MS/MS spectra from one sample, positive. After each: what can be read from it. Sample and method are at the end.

Scan(Spectrum="F1", SelectedIonMz=245.1357, PrecursorCharge="1+", msms=[(121.0760,0.04),(137.0594,0.06),(139.0725,0.20),(151.0724,0.70),(153.0882,0.10),(163.0724,0.10,"C6H7N6+ loss of C2H10O3"),(165.0880,1.00,"C6H9N6+ loss of C2H8O3"),(176.9715,0.04),(181.0831,0.09,"C6H9N6O+ loss of C2H8O2"),(183.0987,0.14,"C6H11N6O+ loss of C2H6O2"),(195.0986,0.68,"C7H11N6O+ loss of CH6O2"),(199.1075,0.07),(227.1247,0.21,"C8H15N6O2+ loss of H2O"),(245.1324,0.06,"C8H17N6O3+ (precursor)")])
Annotation: Best ion formula, uncertain: C8H17N6O3+. Estimated probability 0.70. tR 0.8 min.
Ranked candidates for C8H16N6O3 [M+H]+: COCNc1nc(NCO)nc(NCOC)n1 0.30 | COCN(COC)c1nc(N)nc(NCO)n1 0.18 | none of these 0.52

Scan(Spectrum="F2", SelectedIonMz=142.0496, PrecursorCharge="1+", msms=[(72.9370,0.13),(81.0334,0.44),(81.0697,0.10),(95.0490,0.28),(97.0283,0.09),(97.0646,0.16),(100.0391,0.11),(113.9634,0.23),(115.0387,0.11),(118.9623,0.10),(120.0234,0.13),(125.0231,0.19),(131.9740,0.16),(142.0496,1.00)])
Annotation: Ion formula C6H8NO3+; adduct and structure open. A better scan would help confirm this. tR 0.8 min.

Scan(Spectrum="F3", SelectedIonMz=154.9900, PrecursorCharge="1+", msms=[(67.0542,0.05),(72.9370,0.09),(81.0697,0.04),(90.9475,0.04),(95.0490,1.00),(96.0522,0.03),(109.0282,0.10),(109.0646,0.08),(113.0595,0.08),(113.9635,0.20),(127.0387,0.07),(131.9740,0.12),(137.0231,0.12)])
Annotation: Reads as iron adduct ion (FeC4H7N2O+). A better scan would help confirm this. Estimated probability 0.92. tR 0.8 min.

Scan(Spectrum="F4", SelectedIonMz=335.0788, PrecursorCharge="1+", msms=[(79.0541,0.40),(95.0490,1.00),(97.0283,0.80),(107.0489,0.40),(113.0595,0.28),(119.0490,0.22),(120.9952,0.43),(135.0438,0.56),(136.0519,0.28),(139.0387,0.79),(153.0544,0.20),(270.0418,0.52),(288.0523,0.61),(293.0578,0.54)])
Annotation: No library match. Tentative formulas, best first: C13H19O8S+ (score 0.24, explains 78%); C16H16ClN2O4+ (score 0.09, explains 79%). Fragments with one fitting formula: 153.0544 C8H9O3+, 139.0387 C7H7O3+, 113.0595 C6H9O2+, 107.0489 C7H7O+, 97.0283 C5H5O2+, 95.0490 C6H7O+, 79.0541 C6H7+. tR 0.9 min.

Scan(Spectrum="F5", SelectedIonMz=231.1700, PrecursorCharge="1+", msms=[(55.0544,0.07,"C4H7+"),(57.0337,0.10,"C3H5O+"),(71.0491,0.08,"C4H7O+"),(72.0807,1.00,"C4H10N+"),(86.0963,0.77,"C5H12N+"),(99.0439,0.17,"C5H7O2+"),(101.0596,0.07,"C5H9O2+"),(117.0545,0.14,"C5H9O3+"),(121.0282,0.13,"C7H5O2+"),(132.1016,0.09,"C6H14NO2+ loss of C5H9NO"),(139.0387,0.08),(155.0336,0.06),(179.0700,0.29),(231.1704,0.11,"C11H23N2O3+ (precursor)")])
Annotation: Tentatively H-Ile-Val-OH, CCC(C)C(N)C(=O)NC(C(=O)O)C(C)C or a related isomer (C11H22N2O3, [M+H]+). Likely class: Carboxylic acids and derivatives. Estimated probability 0.66. tR 0.9 min.

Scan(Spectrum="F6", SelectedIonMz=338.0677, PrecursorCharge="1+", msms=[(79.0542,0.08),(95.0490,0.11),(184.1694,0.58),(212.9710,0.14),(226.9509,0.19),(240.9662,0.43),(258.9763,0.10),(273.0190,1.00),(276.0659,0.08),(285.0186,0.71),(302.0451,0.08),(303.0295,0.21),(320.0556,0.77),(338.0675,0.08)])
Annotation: Reads as metal adduct ion. Estimated probability 0.53. tR 0.9 min.

Scan(Spectrum="F7", SelectedIonMz=332.2054, PrecursorCharge="1+", msms=[(79.0541,0.41,"C6H7+"),(83.0491,0.44,"C5H7O+"),(93.0334,0.31,"C6H5O+"),(95.0489,0.70,"C6H7O+"),(95.0854,0.27,"C7H11+"),(97.0282,0.40,"C5H5O2+"),(113.0592,0.31,"C6H9O2+"),(136.0614,0.52),(139.0387,1.00,"C7H7O3+"),(151.0753,0.25,"C9H11O2+"),(179.0695,0.29,"C10H11O3+"),(268.0462,0.46),(286.0588,0.50),(291.0648,0.46)])
Annotation: Best ion formula, uncertain: C16H30NO6+. A better scan would help confirm this. Estimated probability 0.70. tR 0.9 min.

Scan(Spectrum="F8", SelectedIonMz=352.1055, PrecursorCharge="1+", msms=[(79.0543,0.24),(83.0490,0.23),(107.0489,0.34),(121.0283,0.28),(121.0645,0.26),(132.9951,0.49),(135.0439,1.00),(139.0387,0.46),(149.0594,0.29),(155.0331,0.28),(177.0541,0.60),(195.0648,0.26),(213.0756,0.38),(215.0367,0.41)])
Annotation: Reads as calcium adduct ion (CaC15H22NO6+). Estimated probability 0.51. tR 0.9 min.

Scan(Spectrum="F9", SelectedIonMz=291.0890, PrecursorCharge="1+", msms=[(77.0054,0.79,"C2H5OS+"),(79.0541,0.27,"C6H7+"),(95.0490,0.73,"C6H7O+"),(95.0854,0.19,"C7H11+"),(97.0283,0.84,"C5H5O2+"),(107.0490,0.30,"C7H7O+"),(119.0490,0.18,"C8H7O+"),(123.0802,0.21,"C8H11O+"),(135.0438,0.40,"C8H7O2+"),(139.0387,1.00,"C7H7O3+"),(153.0543,0.20,"C8H9O3+"),(245.0806,0.19),(273.0770,0.19),(291.0881,0.30,"C12H19O6S+ (precursor)")])
Annotation: C12H19O6S+; most likely C12H18O6S as [M+H]+. No structure assigned. Estimated probability 0.76. tR 1.0 min.

Scan(Spectrum="F10", SelectedIonMz=171.0650, PrecursorCharge="1+", msms=[(72.0443,0.26),(79.0541,0.25,"C6H7+ loss of C2H4O4"),(83.0490,0.18,"C5H7O+ loss of C3H4O3"),(89.0707,0.45),(107.0489,0.28,"C7H7O+ loss of CH2O2 + H2O"),(111.0438,0.67,"C6H7O2+ loss of C2H4O2"),(125.0595,0.46,"C7H9O2+ loss of CH2O2"),(125.9608,0.22),(130.9662,0.32),(135.0438,0.29,"C8H7O2+ loss of 2 H2O"),(148.0182,0.18),(148.9767,1.00),(153.0543,0.35,"C8H9O3+ loss of H2O"),(171.0655,0.32,"C8H11O4+ (precursor)")])
Annotation: C8H11O4+; most likely C8H10O4 as [M+H]+. No structure assigned. Estimated probability 0.82. tR 1.0 min.

Scan(Spectrum="F11", SelectedIonMz=316.2112, PrecursorCharge="1+", msms=[(84.0807,0.04,"C5H10N+"),(85.0646,0.06,"C5H9O+"),(102.0912,0.09,"C5H12NO+"),(115.0387,0.04,"C5H7O3+"),(123.1166,0.06,"C9H15+"),(144.0652,0.03),(159.0648,0.19,"C7H11O4+"),(176.0914,0.24,"C7H14NO4+"),(196.0423,0.11),(216.1226,0.89,"C10H18NO4+"),(217.1260,0.05),(242.0477,0.12),(252.0686,0.04),(316.2109,1.00,"C16H30NO5+ (precursor)")])
Annotation: [M+H]+ of C16H29NO5; best candidate, uncertain: COC(=O)CCC(=O)OCCN1C(C)(C)CC(O)CC1(C)C. Estimated probability 0.64. tR 1.0 min.
Ranked candidates for C16H29NO5 [M+H]+: COC(=O)CCC(=O)OCCN1C(C)(C)CC(O)CC1(C)C 0.64 | C=C(CC(=O)OC)OOCCN1C(C)(C)CC(O)CC1(C)C 0.06 | COC(=O)CCC(=O)OCCN1C(C)(C)CCC(O)C1(C)C 0.03 | none of these 0.27

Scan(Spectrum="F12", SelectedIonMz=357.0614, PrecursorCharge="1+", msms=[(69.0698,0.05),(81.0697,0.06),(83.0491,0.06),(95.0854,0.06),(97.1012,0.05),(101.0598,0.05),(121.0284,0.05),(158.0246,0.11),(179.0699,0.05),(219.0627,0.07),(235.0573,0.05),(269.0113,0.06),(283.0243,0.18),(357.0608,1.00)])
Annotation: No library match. Formula: undetermined. Fragments with one fitting formula: 101.0598 C5H9O2+, 97.1012 C7H13+, 95.0854 C7H11+, 83.0491 C5H7O+, 81.0697 C6H9+, 69.0698 C5H9+. tR 1.0 min.

Scan(Spectrum="F13", SelectedIonMz=321.0404, PrecursorCharge="1+", msms=[(95.0489,0.19,"C6H7O+"),(123.0439,0.15,"C7H7O2+"),(158.0593,0.17,"C10H8NO+"),(163.1114,0.29,"C11H15O+"),(226.0381,0.21,"C11H11ClO3+•"),(252.0174,0.14),(255.9896,0.25),(257.0811,0.15),(267.1375,0.17),(270.0287,0.19),(273.0189,1.00,"C11H11Cl2N2O2+ loss of CH4O2"),(285.0186,0.77,"C12H11Cl2N2O2+ loss of 2 H2O"),(285.1478,0.25),(303.1609,0.24)])
Annotation: Tentatively NC(=O)c1ccc(C(O)C(CO)NC(=O)C(Cl)Cl)cc1 or a related isomer (C12H14Cl2N2O4, [M+H]+). Estimated probability 0.50. tR 1.0 min.
Ranked candidates for C12H14Cl2N2O4 [M+H]+: NC(=O)c1ccc(C(O)C(CO)NC(=O)C(Cl)Cl)cc1 0.41 | none of these 0.59

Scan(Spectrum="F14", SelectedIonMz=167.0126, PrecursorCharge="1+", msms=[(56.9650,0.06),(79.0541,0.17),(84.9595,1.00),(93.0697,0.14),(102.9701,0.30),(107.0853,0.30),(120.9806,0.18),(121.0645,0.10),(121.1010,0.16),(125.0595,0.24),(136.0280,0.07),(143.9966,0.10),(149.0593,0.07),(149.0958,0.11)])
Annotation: Reads as calcium adduct ion (CaC5H7N2O2+). Estimated probability 0.54. tR 1.1 min.

Scan(Spectrum="F15", SelectedIonMz=244.1541, PrecursorCharge="1+", msms=[(57.0701,0.19,"C4H9+"),(81.0698,0.19,"C6H9+"),(85.0647,0.19,"C5H9O+"),(102.0912,0.90,"C5H12NO+"),(123.1166,0.34,"C9H15+"),(124.0390,0.19,"C6H6NO2+"),(125.0232,0.27,"C6H5O3+"),(142.0498,0.17,"C6H8NO3+"),(151.0726,0.39),(165.0881,1.00),(193.1382,0.65),(195.0986,0.60),(202.1070,0.45,"C9H16NO4+ loss of C3H6"),(227.1247,0.20)])
Annotation: Ion formula C12H22NO4+; adduct and structure open. Likely class: Carboxylic acids and derivatives. A better scan would help confirm this. Estimated probability 0.97. tR 1.1 min.

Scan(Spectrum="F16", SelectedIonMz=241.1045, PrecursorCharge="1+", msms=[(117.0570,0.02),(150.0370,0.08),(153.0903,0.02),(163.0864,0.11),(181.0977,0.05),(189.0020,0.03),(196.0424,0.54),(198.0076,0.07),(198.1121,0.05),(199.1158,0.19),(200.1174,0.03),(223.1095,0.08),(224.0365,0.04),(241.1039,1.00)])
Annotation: Best ion formula, uncertain: C10H18NaO5+. A better scan would help confirm this. tR 1.1 min.

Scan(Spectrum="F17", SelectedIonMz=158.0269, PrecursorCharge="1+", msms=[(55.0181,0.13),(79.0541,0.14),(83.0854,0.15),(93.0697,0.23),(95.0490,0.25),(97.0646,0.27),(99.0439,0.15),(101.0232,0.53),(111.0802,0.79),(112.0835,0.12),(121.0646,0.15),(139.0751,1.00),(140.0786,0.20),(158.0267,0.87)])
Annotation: Best ion formula, uncertain: C6H8NO2S+. This spectrum alone may not be enough to confirm it. Much of the strong signal is not assigned to this ion. tR 1.1 min.

Scan(Spectrum="F18", SelectedIonMz=290.1595, PrecursorCharge="1+", msms=[(77.0055,0.53),(81.0698,0.40,"C6H9+"),(95.0491,0.64,"C6H7O+"),(95.0854,0.71,"C7H11+"),(123.0439,0.38,"C7H7O2+"),(123.0801,0.57,"C8H11O+"),(139.0390,0.48,"C7H7O3+"),(207.9693,0.46),(217.0855,0.45),(229.0858,0.44),(245.0803,1.00),(249.9780,0.45),(267.9894,0.37),(273.0756,0.78)])
Annotation: C13H24NO6+; most likely C13H20O6 as [M+NH4]+. No structure assigned. A better scan would help confirm this. Estimated probability 0.86. tR 1.1 min.

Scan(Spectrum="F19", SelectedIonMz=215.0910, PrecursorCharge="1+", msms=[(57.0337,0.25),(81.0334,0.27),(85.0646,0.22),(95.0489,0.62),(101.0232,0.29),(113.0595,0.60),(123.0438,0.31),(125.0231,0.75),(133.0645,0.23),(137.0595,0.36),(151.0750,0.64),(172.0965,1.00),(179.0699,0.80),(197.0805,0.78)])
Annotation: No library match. Formula: undetermined. Neutral losses: H2O to 197.0805, 2 H2O to 179.0699, CH2O2 + H2O to 151.0750. Fragments with one fitting formula: 137.0595 C8H9O2+, 125.0231 C6H5O3+, 123.0438 C7H7O2+, 113.0595 C6H9O2+, 101.0232 C4H5O3+, 95.0489 C6H7O+, 85.0646 C5H9O+, 81.0334 C5H5O+, 57.0337 C3H5O+. tR 1.1 min.

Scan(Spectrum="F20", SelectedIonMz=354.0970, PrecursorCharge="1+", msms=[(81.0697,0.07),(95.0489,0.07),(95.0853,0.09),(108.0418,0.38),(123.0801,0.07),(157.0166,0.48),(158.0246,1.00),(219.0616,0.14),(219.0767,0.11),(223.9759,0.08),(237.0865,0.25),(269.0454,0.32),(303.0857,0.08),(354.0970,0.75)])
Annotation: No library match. Formula: undetermined. Fragments with one fitting formula: 123.0801 C8H11O+, 95.0853 C7H11+, 95.0489 C6H7O+, 81.0697 C6H9+. tR 1.1 min.

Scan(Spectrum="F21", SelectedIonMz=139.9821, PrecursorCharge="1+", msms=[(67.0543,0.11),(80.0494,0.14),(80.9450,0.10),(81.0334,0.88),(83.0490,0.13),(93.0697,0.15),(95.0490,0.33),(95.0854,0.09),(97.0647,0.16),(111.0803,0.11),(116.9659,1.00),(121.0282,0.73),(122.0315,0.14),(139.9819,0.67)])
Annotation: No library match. Formula: undetermined. tR 1.1 min.

Scan(Spectrum="F22", SelectedIonMz=307.0840, PrecursorCharge="1+", msms=[(55.0545,0.19,"C4H7+"),(69.0699,0.41,"C5H9+"),(79.0541,0.29,"C6H7+"),(81.0334,0.20,"C5H5O+"),(85.0283,0.25,"C4H5O2+"),(85.0647,0.52,"C5H9O+"),(97.0283,0.21,"C5H5O2+"),(97.0647,0.51,"C6H9O+"),(115.0752,1.00,"C6H11O2+"),(135.0802,0.25,"C9H11O+"),(181.0856,0.95,"C10H13O3+"),(199.0962,0.27,"C10H15O4+"),(277.0139,0.25),(307.0840,0.57,"C12H19O7S+ (precursor)")])
Annotation: Best ion formula, uncertain: C12H19O7S+. This ion alone may not settle the call. Estimated probability 0.85. tR 1.2 min.

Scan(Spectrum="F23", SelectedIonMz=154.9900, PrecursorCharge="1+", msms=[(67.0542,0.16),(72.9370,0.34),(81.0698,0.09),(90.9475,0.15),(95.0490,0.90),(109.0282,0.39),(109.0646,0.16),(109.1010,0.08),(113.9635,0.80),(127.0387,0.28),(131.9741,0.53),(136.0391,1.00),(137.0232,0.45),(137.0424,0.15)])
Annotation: Reads as iron adduct ion (FeC4H7N2O+). A better scan would help confirm this. Estimated probability 0.92. tR 1.2 min.

Scan(Spectrum="F24", SelectedIonMz=119.0490, PrecursorCharge="1+", msms=[(65.0386,0.07,"C5H5+ loss of C3H2O"),(91.0541,1.00,"C7H7+ loss of CO"),(92.0493,0.19),(92.0574,0.04),(119.0490,0.55,"C8H7O+ (precursor)")])
Annotation: Ion formula C8H7O+; adduct and structure open. Estimated probability 0.99. tR 1.2 min.
Ranked candidates for C8H8O2 [M+H-H2O]+: Phenylacetic acid, O=C(O)Cc1ccccc1 0.30 | none of these 0.70

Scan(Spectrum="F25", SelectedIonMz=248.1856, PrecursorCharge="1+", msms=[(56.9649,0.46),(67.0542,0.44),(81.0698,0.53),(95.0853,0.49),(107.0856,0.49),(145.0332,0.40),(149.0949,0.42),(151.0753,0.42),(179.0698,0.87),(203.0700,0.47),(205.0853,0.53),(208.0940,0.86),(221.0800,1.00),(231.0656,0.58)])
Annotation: Best ion formula, uncertain: C12H26NO4+. A better scan would help confirm this. tR 1.2 min.

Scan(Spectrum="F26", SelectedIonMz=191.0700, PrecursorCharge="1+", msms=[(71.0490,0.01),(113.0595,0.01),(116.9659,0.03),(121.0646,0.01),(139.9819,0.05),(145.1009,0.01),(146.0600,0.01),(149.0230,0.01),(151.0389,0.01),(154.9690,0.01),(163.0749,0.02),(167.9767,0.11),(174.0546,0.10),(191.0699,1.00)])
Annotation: Best ion formula, uncertain: C11H11O3+. A better scan would help confirm this. tR 1.2 min.

Scan(Spectrum="F27", SelectedIonMz=151.0752, PrecursorCharge="1+", msms=[(55.0181,0.10,"C3H3O+ loss of C6H8O"),(67.0542,0.10,"C5H7+ loss of C4H4O2"),(79.0541,0.10,"C6H7+ loss of C3H4O2"),(81.0698,0.16,"C6H9+ loss of C3H2O2"),(91.0541,0.08,"C7H7+ loss of C2H4O2"),(95.0490,0.16,"C6H7O+ loss of C3H4O"),(95.0853,0.21,"C7H11+ loss of C2O2"),(105.0697,0.39,"C8H9+ loss of CH2O2"),(109.0646,0.55,"C7H9O+ loss of C2H2O"),(110.0599,0.73),(123.0438,0.28,"C7H7O2+ loss of C2H4"),(123.0802,0.40,"C8H11O+ loss of CO"),(133.0646,0.42,"C9H9O+ loss of H2O"),(151.0748,1.00,"C9H11O2+ (precursor)")])
Annotation: Ion formula C9H11O2+; adduct and structure open. Estimated probability 0.94. tR 1.2 min.

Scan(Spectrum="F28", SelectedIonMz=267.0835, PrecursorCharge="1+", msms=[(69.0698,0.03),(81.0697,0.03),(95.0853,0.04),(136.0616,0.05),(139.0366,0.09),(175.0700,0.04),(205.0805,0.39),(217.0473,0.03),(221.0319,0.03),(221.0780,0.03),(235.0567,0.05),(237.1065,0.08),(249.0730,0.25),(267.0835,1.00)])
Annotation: C11H16NaO6+; most likely C11H16O6 as [M+Na]+. No structure assigned. tR 1.2 min.

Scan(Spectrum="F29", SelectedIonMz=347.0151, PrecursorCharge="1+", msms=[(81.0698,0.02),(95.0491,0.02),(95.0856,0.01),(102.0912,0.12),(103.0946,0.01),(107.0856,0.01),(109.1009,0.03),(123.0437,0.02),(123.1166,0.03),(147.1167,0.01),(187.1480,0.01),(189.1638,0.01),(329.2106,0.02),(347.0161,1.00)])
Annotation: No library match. Tentative formulas, best first: C13H17BrClN2O2+ (score 0.09, explains 77%). Fragments with one fitting formula: 123.1166 C9H15+, 123.0437 C7H7O2+, 109.1009 C8H13+, 107.0856 C8H11+, 102.0912 C5H12NO+, 95.0856 C7H11+, 95.0491 C6H7O+, 81.0698 C6H9+. tR 1.2 min.

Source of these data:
Organism or sample type: Alternaria
MS platform: Q Exactive
Preparation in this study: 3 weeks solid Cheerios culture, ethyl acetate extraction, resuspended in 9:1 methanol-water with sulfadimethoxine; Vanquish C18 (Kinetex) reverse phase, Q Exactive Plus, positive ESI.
Material: fungal culture extract
Extract: ethyl acetate
Time: 3 weeks
Method: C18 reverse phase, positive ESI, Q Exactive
Project: Chemical and Genetic Fungal Diversity
